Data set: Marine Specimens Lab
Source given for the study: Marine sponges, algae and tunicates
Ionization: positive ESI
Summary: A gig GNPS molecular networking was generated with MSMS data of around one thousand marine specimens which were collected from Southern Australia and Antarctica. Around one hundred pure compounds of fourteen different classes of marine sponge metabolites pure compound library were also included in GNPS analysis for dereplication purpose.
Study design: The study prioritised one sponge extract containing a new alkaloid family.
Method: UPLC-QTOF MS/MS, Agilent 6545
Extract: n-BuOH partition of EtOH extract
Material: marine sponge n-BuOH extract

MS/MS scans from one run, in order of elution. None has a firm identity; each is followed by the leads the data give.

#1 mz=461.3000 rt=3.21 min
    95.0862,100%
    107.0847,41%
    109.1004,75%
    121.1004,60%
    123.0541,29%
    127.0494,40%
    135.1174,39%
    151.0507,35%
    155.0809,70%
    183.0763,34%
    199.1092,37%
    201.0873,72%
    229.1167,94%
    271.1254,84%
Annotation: Low-mass fragments fit 135.1174 C10H15+, 95.0862 C7H11+. No confident formula. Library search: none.

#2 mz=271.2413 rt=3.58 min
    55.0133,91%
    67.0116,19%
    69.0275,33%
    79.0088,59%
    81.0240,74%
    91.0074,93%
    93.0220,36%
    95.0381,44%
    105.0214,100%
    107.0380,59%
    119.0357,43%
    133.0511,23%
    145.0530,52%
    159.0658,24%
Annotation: No confident formula. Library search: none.

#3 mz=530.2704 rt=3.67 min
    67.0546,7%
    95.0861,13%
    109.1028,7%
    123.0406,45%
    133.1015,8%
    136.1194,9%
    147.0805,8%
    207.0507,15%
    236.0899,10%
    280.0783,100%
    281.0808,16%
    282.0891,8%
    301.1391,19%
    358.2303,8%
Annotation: Low-mass fragments fit 133.1015 C10H13+, 95.0861 C7H11+, 67.0546 C5H7+. No confident formula. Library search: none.

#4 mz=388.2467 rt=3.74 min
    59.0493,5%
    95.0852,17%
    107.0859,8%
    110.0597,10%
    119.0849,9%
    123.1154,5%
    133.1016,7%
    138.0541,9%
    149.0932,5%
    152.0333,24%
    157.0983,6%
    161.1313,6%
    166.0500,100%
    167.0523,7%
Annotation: Low-mass fragments fit 133.1016 C10H13+, 107.0859 C8H11+, 59.0493 C3H7O+. No confident formula. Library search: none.

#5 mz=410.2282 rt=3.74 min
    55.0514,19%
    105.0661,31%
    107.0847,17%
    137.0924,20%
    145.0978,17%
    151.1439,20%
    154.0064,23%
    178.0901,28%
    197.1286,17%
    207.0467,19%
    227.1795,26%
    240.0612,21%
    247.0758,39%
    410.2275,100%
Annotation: No confident formula. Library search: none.

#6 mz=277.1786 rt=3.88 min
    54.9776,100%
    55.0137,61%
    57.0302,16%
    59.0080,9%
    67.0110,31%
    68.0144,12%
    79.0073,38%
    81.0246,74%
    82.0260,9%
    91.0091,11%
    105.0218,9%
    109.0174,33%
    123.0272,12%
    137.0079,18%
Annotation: Ion formula C17H25O3+; adduct and structure open. A better scan would help confirm this. Much of the strong signal is not assigned to this ion.

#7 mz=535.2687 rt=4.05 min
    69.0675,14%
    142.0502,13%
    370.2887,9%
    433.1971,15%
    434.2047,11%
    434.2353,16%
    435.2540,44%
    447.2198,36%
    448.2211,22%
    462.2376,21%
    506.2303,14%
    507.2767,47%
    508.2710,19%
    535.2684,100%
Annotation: Precursor loses CO to 507.2767. No confident formula. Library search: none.

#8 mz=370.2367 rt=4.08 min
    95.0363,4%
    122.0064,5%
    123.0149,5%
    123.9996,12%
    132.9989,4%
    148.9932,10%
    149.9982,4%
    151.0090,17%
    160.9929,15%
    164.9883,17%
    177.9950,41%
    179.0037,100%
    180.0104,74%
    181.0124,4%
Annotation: Ion formula C23H32NO3+; adduct and structure open. A better scan would help confirm this. Much of the strong signal is not assigned to this ion.

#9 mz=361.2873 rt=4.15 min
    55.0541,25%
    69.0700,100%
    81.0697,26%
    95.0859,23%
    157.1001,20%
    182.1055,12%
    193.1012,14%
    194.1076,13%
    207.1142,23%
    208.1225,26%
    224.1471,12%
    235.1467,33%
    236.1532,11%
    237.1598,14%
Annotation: Best ion formula, uncertain: C27H37+.
Peaks:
- m/z 55.0541 C4H7+
- m/z 69.0700 C5H9+
- m/z 81.0697 C6H9+
- m/z 95.0859 C7H11+
- m/z 157.1001 C12H13+
- m/z 193.1012 C15H13+
- m/z 235.1467 C18H19+

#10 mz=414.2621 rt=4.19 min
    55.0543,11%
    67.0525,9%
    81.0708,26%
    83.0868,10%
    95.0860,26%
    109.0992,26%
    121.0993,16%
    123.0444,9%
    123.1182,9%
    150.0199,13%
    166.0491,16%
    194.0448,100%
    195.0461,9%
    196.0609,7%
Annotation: Reads as magnesium adduct ion (MgC16H39N4O5Na+).

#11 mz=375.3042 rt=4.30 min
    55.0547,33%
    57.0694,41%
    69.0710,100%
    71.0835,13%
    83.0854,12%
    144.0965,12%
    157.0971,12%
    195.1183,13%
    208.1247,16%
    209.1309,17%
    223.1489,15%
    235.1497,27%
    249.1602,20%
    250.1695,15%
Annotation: Ion formula C28H39+; adduct and structure open. A better scan would help confirm this.
Peaks:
- m/z 55.0547 C4H7+
- m/z 57.0694 C4H9+
- m/z 69.0710 C5H9+
- m/z 83.0854 C6H11+
- m/z 195.1183 C15H15+
- m/z 209.1309 C16H17+
- m/z 223.1489 C17H19+
- m/z 235.1497 C18H19+

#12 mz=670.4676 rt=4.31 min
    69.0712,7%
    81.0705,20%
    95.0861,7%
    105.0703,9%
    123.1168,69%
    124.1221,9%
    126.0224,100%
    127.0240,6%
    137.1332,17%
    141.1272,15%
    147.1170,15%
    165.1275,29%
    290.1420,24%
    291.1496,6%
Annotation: Low-mass fragments fit 147.1170 C11H15+, 137.1332 C10H17+, 123.1168 C9H15+, 105.0703 C8H9+, 95.0861 C7H11+, 81.0705 C6H9+, 69.0712 C5H9+. No confident formula. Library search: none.

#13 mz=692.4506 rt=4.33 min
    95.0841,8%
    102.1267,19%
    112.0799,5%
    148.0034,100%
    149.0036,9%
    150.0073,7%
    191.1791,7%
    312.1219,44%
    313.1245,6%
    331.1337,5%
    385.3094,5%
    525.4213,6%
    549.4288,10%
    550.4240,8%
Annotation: Low-mass fragments fit 102.1267 C6H16N+. Tentative formulas, best first: C35H67NO10P+ (93% of fragment height). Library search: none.

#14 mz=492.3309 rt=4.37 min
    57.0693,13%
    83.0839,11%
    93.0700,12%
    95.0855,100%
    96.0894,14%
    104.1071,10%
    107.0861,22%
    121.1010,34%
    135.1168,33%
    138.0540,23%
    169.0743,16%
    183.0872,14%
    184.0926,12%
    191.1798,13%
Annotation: Best ion formula, uncertain: C28H46NO6+.
Peaks:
- m/z 57.0693 C4H9+
- m/z 93.0700 C7H9+
- m/z 95.0855 C7H11+
- m/z 104.1071 C5H14NO+
- m/z 107.0861 C8H11+
- m/z 121.1010 C9H13+
- m/z 135.1168 C10H15+
- m/z 138.0540 C7H8NO2+
- m/z 183.0872 C6H15O6+
- m/z 191.1798 C14H23+

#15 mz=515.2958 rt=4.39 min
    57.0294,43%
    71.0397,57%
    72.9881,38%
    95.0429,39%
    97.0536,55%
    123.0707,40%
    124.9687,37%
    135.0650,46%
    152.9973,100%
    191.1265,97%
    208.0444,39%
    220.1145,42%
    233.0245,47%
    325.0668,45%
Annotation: No confident formula. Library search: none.
